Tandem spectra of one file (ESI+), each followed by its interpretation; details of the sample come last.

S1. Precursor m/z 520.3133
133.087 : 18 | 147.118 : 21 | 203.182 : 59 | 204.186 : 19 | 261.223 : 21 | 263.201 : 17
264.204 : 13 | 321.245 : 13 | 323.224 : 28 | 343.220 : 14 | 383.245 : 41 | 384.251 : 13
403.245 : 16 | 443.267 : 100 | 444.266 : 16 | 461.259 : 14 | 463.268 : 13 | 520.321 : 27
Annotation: Composition C25H46NO10+; not identified further. A better scan would help confirm this. (p = 0.92). Eluted at 350 s.
Assigned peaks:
  133.087 C6H13O3+
  147.118 C11H15+
  261.223 C18H29O+
  263.201 C17H27O2+
  321.245 C20H33O3+
  323.224 C19H31O4+
  383.245 C21H35O6+
  443.267 C23H39O8+ loss of C2H7NO2
  520.321 C25H46NO10+ precursor

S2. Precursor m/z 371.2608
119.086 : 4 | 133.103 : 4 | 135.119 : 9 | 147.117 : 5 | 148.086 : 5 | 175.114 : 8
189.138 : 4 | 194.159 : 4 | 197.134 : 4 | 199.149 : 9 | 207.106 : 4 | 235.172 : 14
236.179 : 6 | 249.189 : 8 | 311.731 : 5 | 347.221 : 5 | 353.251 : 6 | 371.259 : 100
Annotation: Composition C24H35O3+; not identified further. A better scan would help confirm this. Eluted at 349 s.

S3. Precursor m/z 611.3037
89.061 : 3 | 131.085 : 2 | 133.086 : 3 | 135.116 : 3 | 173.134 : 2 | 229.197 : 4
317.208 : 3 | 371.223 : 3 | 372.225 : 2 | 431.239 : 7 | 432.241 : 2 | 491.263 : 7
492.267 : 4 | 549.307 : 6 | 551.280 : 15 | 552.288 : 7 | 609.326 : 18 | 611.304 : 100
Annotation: Tentative composition C29H48NaO12+. A better scan would help confirm this. Eluted at 358 s.

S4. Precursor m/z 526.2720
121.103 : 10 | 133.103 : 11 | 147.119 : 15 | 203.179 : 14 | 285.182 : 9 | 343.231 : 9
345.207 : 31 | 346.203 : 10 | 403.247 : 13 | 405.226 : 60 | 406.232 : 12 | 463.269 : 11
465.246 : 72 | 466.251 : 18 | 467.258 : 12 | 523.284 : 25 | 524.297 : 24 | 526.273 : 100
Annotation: Low-mass fragments fit 133.103 C10H13+, 121.103 C9H13+. Eluted at 350 s.

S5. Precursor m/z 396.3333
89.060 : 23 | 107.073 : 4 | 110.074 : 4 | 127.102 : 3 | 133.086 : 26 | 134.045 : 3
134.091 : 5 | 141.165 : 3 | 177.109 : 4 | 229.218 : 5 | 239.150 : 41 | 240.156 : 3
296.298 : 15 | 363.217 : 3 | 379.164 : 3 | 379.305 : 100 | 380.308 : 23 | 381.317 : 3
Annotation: Composition C20H46NO6+; not identified further. A better scan would help confirm this. Eluted at 356 s.

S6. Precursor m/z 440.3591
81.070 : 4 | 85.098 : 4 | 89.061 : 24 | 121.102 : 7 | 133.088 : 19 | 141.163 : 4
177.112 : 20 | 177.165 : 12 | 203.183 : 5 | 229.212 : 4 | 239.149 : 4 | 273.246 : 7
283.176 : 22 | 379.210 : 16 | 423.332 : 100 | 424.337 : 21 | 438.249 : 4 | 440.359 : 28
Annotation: Tentative composition C22H50NO7+. A better scan would help confirm this. Eluted at 355 s.

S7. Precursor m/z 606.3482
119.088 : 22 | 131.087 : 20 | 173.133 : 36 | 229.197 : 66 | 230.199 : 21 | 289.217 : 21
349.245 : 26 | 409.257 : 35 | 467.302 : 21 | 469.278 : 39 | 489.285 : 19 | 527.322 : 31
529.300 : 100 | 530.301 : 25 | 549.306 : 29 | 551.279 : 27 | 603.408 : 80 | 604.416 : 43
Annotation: Tentative composition C29H52NO12+. A better scan would help confirm this. Eluted at 357 s.

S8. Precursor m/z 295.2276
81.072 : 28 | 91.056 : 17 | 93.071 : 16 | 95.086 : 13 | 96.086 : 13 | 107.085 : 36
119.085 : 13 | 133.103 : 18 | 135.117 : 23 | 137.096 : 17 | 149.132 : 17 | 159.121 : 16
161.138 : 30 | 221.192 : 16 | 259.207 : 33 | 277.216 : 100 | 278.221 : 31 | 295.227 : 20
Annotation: Composition C18H31O3+; not identified further. Eluted at 358 s.

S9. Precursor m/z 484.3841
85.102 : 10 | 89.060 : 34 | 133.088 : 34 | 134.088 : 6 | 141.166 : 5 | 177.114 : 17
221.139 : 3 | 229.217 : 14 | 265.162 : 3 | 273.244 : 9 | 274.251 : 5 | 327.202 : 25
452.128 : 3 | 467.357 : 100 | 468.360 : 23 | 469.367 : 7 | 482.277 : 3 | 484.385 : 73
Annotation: C24H54NO8+; most likely C24H50O8 as [M+NH4]+. No structure assigned. A better scan would help confirm this. (p = 0.70). Eluted at 355 s.
Chance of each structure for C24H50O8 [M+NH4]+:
  CCCCCCCCCCOCCOCCOCCOCCOCCOCCOCCO: 0.24
  CCCCCCCCCCC(O)COCCOCCOCCOCCOCCOCCO: 0.04
  CCCCCC(CCCC)OCCOCCOCCOCCOCCOCCOCCO: 0.03
  other: 0.69
Assigned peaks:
  85.102 C6H13+
  89.060 C4H9O2+
  133.088 C6H13O3+
  177.114 C8H17O4+
  229.217 C14H29O2+
  327.202 C14H31O8+
  484.385 C24H54NO8+ precursor

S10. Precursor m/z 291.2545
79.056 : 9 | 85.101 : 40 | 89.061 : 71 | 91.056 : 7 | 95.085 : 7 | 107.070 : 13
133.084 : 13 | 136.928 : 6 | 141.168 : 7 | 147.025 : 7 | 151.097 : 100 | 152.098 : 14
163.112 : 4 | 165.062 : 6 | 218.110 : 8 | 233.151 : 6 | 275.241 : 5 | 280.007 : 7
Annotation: C16H35O4+; most likely C16H34O4 as [M+H]+. No structure assigned. A better scan would help confirm this. (p = 0.92). Eluted at 352 s.
Chance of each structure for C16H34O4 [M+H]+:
  2-[2-(2-decoxyethoxy)ethoxy]ethanol, CCCCCCCCCCOCCOCCOCCO: 0.18
  other: 0.82
Assigned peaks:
  79.056 C6H7+
  85.101 C6H13+
  107.070 C4H11O3+
  151.097 C6H15O4+

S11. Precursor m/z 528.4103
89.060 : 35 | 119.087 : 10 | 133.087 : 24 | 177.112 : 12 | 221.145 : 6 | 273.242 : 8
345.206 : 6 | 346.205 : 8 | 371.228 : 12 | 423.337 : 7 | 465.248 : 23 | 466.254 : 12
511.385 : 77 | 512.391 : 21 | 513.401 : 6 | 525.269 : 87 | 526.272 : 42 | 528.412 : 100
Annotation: C26H58NO9+; most likely C26H54O9 as [M+NH4]+. No structure assigned. Eluted at 355 s.

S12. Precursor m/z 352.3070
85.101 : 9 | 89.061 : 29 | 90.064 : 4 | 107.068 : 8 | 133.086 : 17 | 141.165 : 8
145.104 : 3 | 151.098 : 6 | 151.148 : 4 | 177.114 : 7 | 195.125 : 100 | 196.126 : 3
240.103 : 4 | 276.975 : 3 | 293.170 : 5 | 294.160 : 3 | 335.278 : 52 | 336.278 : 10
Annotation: Tentative composition C18H42NO5+. A better scan would help confirm this. Eluted at 352 s.

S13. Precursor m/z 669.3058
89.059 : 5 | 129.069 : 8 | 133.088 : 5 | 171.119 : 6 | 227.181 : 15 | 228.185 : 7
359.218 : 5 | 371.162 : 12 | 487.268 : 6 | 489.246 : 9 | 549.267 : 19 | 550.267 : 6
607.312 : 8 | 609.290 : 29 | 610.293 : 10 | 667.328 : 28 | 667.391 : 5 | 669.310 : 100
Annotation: Tentative composition C39H42N4NaO5+. Another ion of the same compound would help confirm this. (p = 0.62). Eluted at 348 s.
Assigned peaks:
  171.119 C13H15+
  227.181 C17H23+
  489.246 C34H33O3+
  669.310 C39H42N4NaO5+ precursor

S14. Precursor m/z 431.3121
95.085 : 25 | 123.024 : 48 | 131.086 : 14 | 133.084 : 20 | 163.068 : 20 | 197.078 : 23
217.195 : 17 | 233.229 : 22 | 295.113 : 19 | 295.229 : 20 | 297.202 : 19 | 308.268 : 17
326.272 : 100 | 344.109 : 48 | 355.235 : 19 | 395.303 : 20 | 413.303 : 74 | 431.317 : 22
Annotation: Tentative composition C22H43N2O6+. A better scan would help confirm this. (p = 0.79). Eluted at 350 s.
Assigned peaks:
  95.085 C7H11+
  131.086 C10H11+
  197.078 C5H13N2O6+
  233.229 C17H29+
  295.229 C18H31O3+
  297.202 C12H29N2O6+
  326.272 C19H36NO3+
  413.303 C22H41N2O5+ loss of H2O
  431.317 C22H43N2O6+ precursor

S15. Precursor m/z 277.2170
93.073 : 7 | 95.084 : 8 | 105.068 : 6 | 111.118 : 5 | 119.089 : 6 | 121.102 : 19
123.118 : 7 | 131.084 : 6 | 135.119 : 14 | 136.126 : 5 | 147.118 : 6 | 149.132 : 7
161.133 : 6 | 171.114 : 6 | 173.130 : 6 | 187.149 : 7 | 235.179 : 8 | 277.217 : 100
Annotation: Composition C18H29O2+; not identified further. Eluted at 359 s.

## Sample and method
Sample origin: Homo sapiens
Instrument: maXis
Study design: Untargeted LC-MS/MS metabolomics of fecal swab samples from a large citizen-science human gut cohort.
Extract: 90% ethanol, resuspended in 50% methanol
Material: feces
Clinical group: healthy
Dataset: AmericanGut3K dataset
Tags: Fecal
Accession: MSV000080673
